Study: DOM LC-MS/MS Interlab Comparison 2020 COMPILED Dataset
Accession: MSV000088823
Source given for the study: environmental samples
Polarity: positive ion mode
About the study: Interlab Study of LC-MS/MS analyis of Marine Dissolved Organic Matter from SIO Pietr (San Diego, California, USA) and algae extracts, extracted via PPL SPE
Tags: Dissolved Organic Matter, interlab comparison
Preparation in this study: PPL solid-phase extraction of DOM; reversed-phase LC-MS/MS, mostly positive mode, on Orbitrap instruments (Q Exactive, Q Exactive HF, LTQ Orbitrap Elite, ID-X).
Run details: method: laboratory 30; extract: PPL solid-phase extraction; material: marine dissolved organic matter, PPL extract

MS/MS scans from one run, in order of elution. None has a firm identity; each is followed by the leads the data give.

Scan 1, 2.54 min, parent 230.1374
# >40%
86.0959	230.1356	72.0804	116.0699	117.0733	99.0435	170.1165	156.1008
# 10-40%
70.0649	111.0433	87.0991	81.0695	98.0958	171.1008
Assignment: Likely formula C11H19NO4 ([M+H]+, ion C11H20NO4+).
Peaks: 70.0649 C4H8N+ | 72.0804 C4H10N+ | 81.0695 C6H9+ | 86.0959 C5H12N+ | 98.0958 C6H12N+ | 99.0435 C5H7O2+ | 111.0433 C6H7O2+ | 116.0699 C5H10NO2+ | 156.1008 C8H14NO2+ | 170.1165 C9H16NO2+ | 171.1008 C9H15O3+ | 230.1356 C11H20NO4+ precursor

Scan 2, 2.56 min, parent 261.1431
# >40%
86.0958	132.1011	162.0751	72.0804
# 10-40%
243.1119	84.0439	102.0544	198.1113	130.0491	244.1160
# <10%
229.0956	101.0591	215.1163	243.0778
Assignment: Tentatively gamma-Glutamylleucine, CC(C)CC(NC(=O)CCC(N)C(=O)O)C(=O)O or a related isomer (C11H20N2O5, [M+H]+).
Peaks: 72.0804 C4H10N+ | 84.0439 C4H6NO+ | 86.0958 C5H12N+ | 101.0591 C5H9O2+ | 102.0544 C4H8NO2+ | 130.0491 C5H8NO3+ | 132.1011 C6H14NO2+ | 162.0751 C6H12NO4+ | 198.1113 C10H16NO3+

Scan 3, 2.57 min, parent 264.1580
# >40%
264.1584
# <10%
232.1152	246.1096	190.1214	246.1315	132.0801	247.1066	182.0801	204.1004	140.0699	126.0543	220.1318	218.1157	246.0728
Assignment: Likely formula C15H21NO3 ([M+H]+, ion C15H22NO3+).
Peaks: 126.0543 C6H8NO2+ | 132.0801 C9H10N+ | 140.0699 C7H10NO2+ | 182.0801 C9H12NO3+ | 190.1214 C12H16NO+ | 204.1004 C12H14NO2+ | 218.1157 C13H16NO2+ | 220.1318 C13H18NO2+ | 264.1584 C15H22NO3+ precursor

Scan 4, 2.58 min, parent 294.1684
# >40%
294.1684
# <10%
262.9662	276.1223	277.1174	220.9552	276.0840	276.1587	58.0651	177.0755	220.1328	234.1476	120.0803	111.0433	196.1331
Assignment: Ion formula probably C16H24NO4+.
Peaks: 58.0651 C3H8N+ | 111.0433 C6H7O2+ | 120.0803 C8H10N+ | 220.1328 C13H18NO2+ | 234.1476 C14H20NO2+ | 276.1587 C16H22NO3+ | 294.1684 C16H24NO4+ precursor

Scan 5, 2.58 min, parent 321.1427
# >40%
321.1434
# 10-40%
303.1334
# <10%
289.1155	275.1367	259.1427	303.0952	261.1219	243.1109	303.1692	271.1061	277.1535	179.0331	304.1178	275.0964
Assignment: The ion is C16H21N2O5+.

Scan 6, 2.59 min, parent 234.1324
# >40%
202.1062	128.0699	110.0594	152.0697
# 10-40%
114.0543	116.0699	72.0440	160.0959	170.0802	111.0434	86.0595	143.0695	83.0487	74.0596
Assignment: Tentatively N-(4-hydroxy-5,6-dimethoxy-2-methyloxan-3-yl)acetamide, COC1OC(C)C(NC(C)=O)C(O)C1OC or a related isomer (C10H19NO5, [M+H]+). Class: Organooxygen compounds.
Peaks: 72.0440 C3H6NO+ | 74.0596 C3H8NO+ | 83.0487 C5H7O+ | 86.0595 C4H8NO+ | 110.0594 C6H8NO+ | 111.0434 C6H7O2+ | 114.0543 C5H8NO2+ | 116.0699 C5H10NO2+ | 128.0699 C6H10NO2+ | 143.0695 C7H11O3+ | 152.0697 C8H10NO2+ | 160.0959 C7H14NO3+ | 170.0802 C8H12NO3+ | 202.1062 C9H16NO4+

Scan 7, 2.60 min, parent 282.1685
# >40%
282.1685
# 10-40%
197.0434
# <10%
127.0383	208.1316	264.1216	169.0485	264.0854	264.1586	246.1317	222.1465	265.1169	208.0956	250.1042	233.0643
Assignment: Likely formula C15H23NO4 ([M+H]+, ion C15H24NO4+).

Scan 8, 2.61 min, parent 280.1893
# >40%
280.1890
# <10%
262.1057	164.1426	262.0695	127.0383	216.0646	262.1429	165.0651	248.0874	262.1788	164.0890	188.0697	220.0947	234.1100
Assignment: Ion formula probably C16H26NO3+. This scan alone may not settle the call.

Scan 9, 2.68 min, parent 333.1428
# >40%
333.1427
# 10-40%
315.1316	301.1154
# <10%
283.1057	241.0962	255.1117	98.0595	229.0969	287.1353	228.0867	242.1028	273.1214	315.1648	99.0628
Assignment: Likely formula C17H20N2O5 ([M+H]+, ion C17H21N2O5+).
Peaks: 98.0595 C5H8NO+ | 241.0962 C14H13N2O2+ | 255.1117 C15H15N2O2+ | 273.1214 C15H17N2O3+ | 283.1057 C16H15N2O3+ | 315.1316 C17H19N2O4+ | 333.1427 C17H21N2O5+ precursor

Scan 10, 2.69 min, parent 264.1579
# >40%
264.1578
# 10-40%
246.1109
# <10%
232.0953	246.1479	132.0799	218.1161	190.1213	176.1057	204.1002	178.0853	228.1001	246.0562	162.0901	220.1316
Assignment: Ion formula probably C15H22NO3+.
Peaks: 132.0799 C9H10N+ | 162.0901 C10H12NO+ | 176.1057 C11H14NO+ | 178.0853 C10H12NO2+ | 190.1213 C12H16NO+ | 204.1002 C12H14NO2+ | 218.1161 C13H16NO2+ | 220.1316 C13H18NO2+ | 246.1479 C15H20NO2+ | 264.1578 C15H22NO3+ precursor

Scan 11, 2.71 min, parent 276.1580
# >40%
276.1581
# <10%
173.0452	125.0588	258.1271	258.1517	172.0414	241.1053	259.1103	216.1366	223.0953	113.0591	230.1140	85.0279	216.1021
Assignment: Ion formula probably C16H22NO3+.
Peaks: 85.0279 C4H5O2+ | 113.0591 C6H9O2+ | 125.0588 C7H9O2+ | 173.0452 C10H7NO2+• | 216.1366 C14H18NO+ | 276.1581 C16H22NO3+ precursor

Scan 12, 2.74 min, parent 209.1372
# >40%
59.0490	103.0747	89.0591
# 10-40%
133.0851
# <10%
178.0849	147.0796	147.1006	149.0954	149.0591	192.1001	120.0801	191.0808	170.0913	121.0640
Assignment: [M+H]+ of C9H20O5, probably COCCOCCOCCOCCO.
Chance of each structure for C9H20O5 [M+H]+: 0.81 COCCOCCOCCOCCO | 0.19 something else
Peaks: 59.0490 C3H7O+ | 89.0591 C4H9O2+ | 103.0747 C5H11O2+ (*CCOCCOC) | 133.0851 C6H13O3+ | 147.1006 C7H15O3+ (*CCOCCOCCOC)

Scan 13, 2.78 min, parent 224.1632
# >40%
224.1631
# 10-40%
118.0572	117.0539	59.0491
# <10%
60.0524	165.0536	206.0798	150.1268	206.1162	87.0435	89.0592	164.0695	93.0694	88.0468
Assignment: Ion formula probably C13H22NO2+. This scan alone may not settle the call.

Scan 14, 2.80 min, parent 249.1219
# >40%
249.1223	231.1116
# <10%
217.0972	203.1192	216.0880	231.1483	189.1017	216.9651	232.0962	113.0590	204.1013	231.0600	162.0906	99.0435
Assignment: Likely formula C13H16N2O3 ([M+H]+, ion C13H17N2O3+).
Peaks: 231.1116 C13H15N2O2+ | 249.1223 C13H17N2O3+ precursor

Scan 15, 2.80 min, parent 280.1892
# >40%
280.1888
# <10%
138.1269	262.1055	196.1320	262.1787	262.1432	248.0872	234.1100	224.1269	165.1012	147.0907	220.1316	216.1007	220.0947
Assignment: The ion is C16H26NO3+. This scan alone may not settle the call.

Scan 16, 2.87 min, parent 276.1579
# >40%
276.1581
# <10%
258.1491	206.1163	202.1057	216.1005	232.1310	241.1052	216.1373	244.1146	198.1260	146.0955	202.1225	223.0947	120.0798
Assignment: Likely formula C16H21NO3 ([M+H]+, ion C16H22NO3+).
Chance of each structure for C16H21NO3 [M+H]+: 0.14 Annotine, CC12CC34C5CCCN3CC=CC4(O)C1CC5OC2=O | 0.86 something else
Peaks: 120.0798 C8H10N+ | 146.0955 C10H12N+ | 198.1260 C14H16N+ | 206.1163 C12H16NO2+ | 216.1005 C13H14NO2+ | 216.1373 C14H18NO+ | 232.1310 C14H18NO2+ | 276.1581 C16H22NO3+ precursor

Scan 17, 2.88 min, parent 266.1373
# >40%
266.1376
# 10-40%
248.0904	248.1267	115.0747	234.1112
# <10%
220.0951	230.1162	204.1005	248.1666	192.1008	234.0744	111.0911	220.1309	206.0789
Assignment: The ion is C14H20NO4+.
Peaks: 115.0747 C6H11O2+ | 192.1008 C11H14NO2+ | 204.1005 C12H14NO2+ | 220.0951 C12H14NO3+ | 220.1309 C13H18NO2+ | 230.1162 C14H16NO2+ | 234.1112 C13H16NO3+ | 248.1267 C14H18NO3+ | 266.1376 C14H20NO4+ precursor

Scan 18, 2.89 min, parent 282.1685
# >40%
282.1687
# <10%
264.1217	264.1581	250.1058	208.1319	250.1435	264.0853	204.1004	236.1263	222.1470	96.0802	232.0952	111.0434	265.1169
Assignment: Likely formula C15H23NO4 ([M+H]+, ion C15H24NO4+).

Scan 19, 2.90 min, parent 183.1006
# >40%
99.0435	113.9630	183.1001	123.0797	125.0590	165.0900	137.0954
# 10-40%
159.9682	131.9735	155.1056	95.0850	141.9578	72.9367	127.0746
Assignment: Likely formula C10H14O3 ([M+H]+, ion C10H15O3+).
Peaks: 95.0850 C7H11+ | 99.0435 C5H7O2+ | 123.0797 C8H11O+ | 125.0590 C7H9O2+ | 127.0746 C7H11O2+ | 137.0954 C9H13O+ | 155.1056 C9H15O2+ | 165.0900 C10H13O2+ | 183.1001 C10H15O3+ precursor

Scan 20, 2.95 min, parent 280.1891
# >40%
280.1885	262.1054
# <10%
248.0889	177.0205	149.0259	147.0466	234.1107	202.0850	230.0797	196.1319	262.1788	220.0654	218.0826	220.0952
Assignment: The ion is C16H26NO3+. This scan alone may not settle the call.

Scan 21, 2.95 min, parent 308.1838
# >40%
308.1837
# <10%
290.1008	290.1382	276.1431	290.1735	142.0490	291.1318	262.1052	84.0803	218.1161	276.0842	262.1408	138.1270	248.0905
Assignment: Ion formula probably C17H26NO4+.
Peaks: 84.0803 C5H10N+ | 138.1270 C9H16N+ | 142.0490 C6H8NO3+ | 218.1161 C13H16NO2+ | 290.1735 C17H24NO3+ | 308.1837 C17H26NO4+ precursor

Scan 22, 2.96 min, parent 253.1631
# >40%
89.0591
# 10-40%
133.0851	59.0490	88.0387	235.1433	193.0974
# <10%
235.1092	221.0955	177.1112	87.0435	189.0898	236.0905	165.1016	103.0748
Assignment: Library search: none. No confident formula. Fragments with one fitting formula: 133.0851 C6H13O3+, 103.0748 C5H11O2+, 89.0591 C4H9O2+, 88.0387 C3H6NO2+, 59.0490 C3H7O+. Commonly read as 133.0851 (polyethylene glycol unit), 89.0591 (polyethylene glycol unit), though other structures fit.

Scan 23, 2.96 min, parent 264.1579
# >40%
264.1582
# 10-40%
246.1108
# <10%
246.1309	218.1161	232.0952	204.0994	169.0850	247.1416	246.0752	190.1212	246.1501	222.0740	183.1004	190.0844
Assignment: Ion formula probably C15H22NO3+.

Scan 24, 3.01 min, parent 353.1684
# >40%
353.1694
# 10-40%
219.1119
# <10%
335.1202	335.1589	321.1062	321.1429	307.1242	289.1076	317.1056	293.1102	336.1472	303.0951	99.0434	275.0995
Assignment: Ion formula probably C17H25N2O6+. Another ion of the same compound would help confirm this.

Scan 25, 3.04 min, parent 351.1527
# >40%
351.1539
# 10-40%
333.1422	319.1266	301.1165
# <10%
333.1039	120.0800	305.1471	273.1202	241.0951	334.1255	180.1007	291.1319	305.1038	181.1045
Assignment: Ion formula probably C17H23N2O6+.
Peaks: 120.0800 C8H10N+ | 180.1007 C10H14NO2+ | 241.0951 C14H13N2O2+ | 291.1319 C15H19N2O4+ | 301.1165 C16H17N2O4+ | 305.1471 C16H21N2O4+ | 319.1266 C16H19N2O5+ | 333.1422 C17H21N2O5+ | 334.1255 C17H20NO6+ | 351.1539 C17H23N2O6+ precursor

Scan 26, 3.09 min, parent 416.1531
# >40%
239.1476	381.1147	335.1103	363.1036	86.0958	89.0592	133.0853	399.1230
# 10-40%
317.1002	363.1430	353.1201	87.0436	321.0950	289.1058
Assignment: The ion is C18H26NO10+.
Peaks: 87.0436 C4H7O2+ | 89.0592 C4H9O2+ | 133.0853 C6H13O3+ | 289.1058 C16H17O5+ | 317.1002 C17H17O6+ | 321.0950 C16H17O7+ | 335.1103 C17H19O7+ | 353.1201 C17H21O8+ | 381.1147 C18H21O9+

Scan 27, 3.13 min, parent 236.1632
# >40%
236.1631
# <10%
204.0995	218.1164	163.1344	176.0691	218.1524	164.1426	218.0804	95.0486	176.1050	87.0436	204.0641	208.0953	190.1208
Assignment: The ion is C14H22NO2+.
Peaks: 87.0436 C4H7O2+ | 95.0486 C6H7O+ | 163.1344 C11H17N+• | 164.1426 C11H18N+ | 176.1050 C11H14NO+ | 190.1208 C12H16NO+ | 218.1524 C14H20NO+ | 236.1631 C14H22NO2+ precursor

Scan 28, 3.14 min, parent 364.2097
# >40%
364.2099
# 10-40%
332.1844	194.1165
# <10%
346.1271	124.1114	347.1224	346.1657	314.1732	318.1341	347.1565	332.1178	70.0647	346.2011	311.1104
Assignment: Likely formula C20H29NO5 ([M+H]+, ion C20H30NO5+).
Peaks: 70.0647 C4H8N+ | 124.1114 C8H14N+ | 194.1165 C11H16NO2+ | 314.1732 C19H24NO3+ | 332.1844 C19H26NO4+ | 364.2099 C20H30NO5+ precursor

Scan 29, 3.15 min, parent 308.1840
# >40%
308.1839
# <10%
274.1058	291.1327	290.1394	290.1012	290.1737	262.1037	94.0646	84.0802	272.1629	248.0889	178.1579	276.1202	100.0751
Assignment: Ion formula probably C17H26NO4+. This scan alone may not settle the call.
